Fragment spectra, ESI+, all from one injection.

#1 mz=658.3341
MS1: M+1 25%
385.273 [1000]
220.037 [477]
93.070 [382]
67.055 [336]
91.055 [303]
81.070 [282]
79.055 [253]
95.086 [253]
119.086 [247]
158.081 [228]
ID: By mass alone: 119.086 C9H11+, 95.086 C7H11+, 93.070 C7H9+, 91.055 C7H7+, 81.070 C6H9+, 79.055 C6H7+, 67.055 C5H7+. No confident formula. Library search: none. Eluted at 13.8 min. Collision energy 30.

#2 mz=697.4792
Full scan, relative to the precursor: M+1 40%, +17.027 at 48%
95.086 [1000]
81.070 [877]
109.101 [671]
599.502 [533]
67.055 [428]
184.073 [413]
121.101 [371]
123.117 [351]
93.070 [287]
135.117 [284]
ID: Tentative formulas, best first: C39H70O8P+, score 0.87. Top candidate: [M+H]+ of C39H69O8P. Under C39H70O8P+: fragment formulas: 599.502 C39H67O4+, 135.117 C10H15+, 123.117 C9H15+, 121.101 C9H13+, 109.101 C8H13+, 95.086 C7H11+, 93.070 C7H9+, 81.070 C6H9+, 67.055 C5H7+. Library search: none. Eluted at 13.8 min. Collision energy 30.

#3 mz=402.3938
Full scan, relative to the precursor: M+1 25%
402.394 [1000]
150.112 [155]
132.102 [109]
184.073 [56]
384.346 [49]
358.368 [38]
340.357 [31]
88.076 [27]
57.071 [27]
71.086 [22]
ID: By mass alone: 150.112 C6H16NO3+, 132.102 C6H14NO2+, 88.076 C4H10NO+, 71.086 C5H11+. No confident formula. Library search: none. Eluted at 13.8 min. Collision energy 30.

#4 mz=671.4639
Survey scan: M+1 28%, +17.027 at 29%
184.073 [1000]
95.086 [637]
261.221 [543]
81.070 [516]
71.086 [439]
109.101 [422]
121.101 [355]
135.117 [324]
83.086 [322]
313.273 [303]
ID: By mass alone: 135.117 C10H15+, 121.101 C9H13+, 109.101 C8H13+, 95.086 C7H11+, 83.086 C6H11+, 81.070 C6H9+, 71.086 C5H11+. No confident formula. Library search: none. Eluted at 13.8 min. Collision energy 30.

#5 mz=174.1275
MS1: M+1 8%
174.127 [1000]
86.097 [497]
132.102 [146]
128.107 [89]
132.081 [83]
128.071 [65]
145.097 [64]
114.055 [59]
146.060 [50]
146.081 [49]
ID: Ion formula probably C12H16N+. (p = 0.56). Eluted at 13.8 min. Collision energy 30.
Possible structures for C12H15N [M+H]+ (probability): 3-(2-methylpropyl)-1H-indole, CC(C)Cc1c[nH]c2ccccc12 (0.13); 3-butyl-1H-indole, CCCCc1c[nH]c2ccccc12 (0.06); none of these (0.81)
Fragment ions: 86.097 C5H12N+; 132.081 C9H10N+; 174.127 precursor

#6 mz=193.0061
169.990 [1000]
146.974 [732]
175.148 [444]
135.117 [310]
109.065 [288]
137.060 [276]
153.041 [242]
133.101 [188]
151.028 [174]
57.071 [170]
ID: Reads as metal adduct ion. (p = 0.70) The spectrum may be mixed. Eluted at 13.8 min. Collision energy 30.

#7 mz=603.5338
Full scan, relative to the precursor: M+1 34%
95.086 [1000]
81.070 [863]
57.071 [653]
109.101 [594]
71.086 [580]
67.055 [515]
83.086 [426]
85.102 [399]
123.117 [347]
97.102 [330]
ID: Ion formula probably C39H71O4+. Eluted at 13.8 min. Collision energy 30.
Fragment ions: 57.071 C4H9+; 67.055 C5H7+; 71.086 C5H11+; 81.070 C6H9+; 83.086 C6H11+; 85.102 C6H13+; 95.086 C7H11+; 97.102 C7H13+; 109.101 C8H13+; 123.117 C9H15+

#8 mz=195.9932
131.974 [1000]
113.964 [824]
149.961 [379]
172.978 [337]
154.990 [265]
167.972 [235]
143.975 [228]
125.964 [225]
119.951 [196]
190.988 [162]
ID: Reads as inorganic or metal-containing ion. (p = 0.80). Eluted at 13.8 min. Collision energy 30.

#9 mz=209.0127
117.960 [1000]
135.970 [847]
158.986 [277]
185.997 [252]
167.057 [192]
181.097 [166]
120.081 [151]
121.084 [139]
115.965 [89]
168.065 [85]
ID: No confident formula. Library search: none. Eluted at 13.8 min. Collision energy 30.

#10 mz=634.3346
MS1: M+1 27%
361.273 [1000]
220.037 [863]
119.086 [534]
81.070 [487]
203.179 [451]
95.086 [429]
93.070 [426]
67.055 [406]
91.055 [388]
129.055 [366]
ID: Tentative formulas, best first: C30H53NO11P+, score 0.61. Under C30H53NO11P+: assigned ions: 361.273 C23H37O3+, 220.037 C7H11NO5P+, 203.179 C15H23+, 129.055 C6H9O3+, 119.086 C9H11+, 95.086 C7H11+, 93.070 C7H9+, 91.055 C7H7+, 81.070 C6H9+, 67.055 C5H7+. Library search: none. Eluted at 13.8 min. Collision energy 30.

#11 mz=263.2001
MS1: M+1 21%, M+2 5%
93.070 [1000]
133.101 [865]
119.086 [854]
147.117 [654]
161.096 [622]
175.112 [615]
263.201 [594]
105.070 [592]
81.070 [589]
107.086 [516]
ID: A weak lead: FA 17:3;O, C17H28O3, [M+H-H2O]+. (p = 0.69). Eluted at 13.8 min. Collision energy 30.
Fragment ions: 81.070 C6H9+; 93.070 C7H9+; 105.070 C8H9+; 107.086 C8H11+; 119.086 C9H11+; 133.101 C10H13+; 147.117 C11H15+; 161.096 C11H13O+; 175.112 C12H15O+; 263.201 precursor

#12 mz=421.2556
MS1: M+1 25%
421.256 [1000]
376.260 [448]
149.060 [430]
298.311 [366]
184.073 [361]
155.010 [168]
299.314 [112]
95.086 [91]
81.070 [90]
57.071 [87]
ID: By mass alone: 95.086 C7H11+, 81.070 C6H9+, 57.071 C4H9+. No confident formula. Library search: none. Eluted at 13.8 min. Collision energy 30.

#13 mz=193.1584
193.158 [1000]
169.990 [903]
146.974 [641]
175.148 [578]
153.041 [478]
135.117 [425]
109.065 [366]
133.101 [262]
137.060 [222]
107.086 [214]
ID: Precursor loses H2O to 175.148. By mass alone: 135.117 C10H15+, 133.101 C10H13+, 109.065 C7H9O+, 107.086 C8H11+. No confident formula. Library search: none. The spectrum may be mixed. Eluted at 13.8 min. Collision energy 30.

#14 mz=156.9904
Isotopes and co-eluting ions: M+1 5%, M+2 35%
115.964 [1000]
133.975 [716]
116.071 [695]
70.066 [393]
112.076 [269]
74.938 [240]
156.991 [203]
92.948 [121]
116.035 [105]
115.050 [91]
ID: No confident formula. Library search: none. Eluted at 13.8 min. Collision energy 30.

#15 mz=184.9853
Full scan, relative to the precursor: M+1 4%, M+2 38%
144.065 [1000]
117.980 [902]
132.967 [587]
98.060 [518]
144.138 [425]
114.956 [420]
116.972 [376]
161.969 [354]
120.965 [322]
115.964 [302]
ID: Reads as inorganic or metal-containing ion. (p = 0.80). Eluted at 13.8 min. Collision energy 30.

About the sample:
Species: Mus musculus
Mass spectrometer: Thermo Q Exactive Orbitrap
Material: kidney
Time: day 21 after surgery
Method: positive mode
Strain: C57BL/6
Treatment: sham surgery
This injection: chromatography: Reversed phase; ACQUITY UPLC® HSS T3 column
Project: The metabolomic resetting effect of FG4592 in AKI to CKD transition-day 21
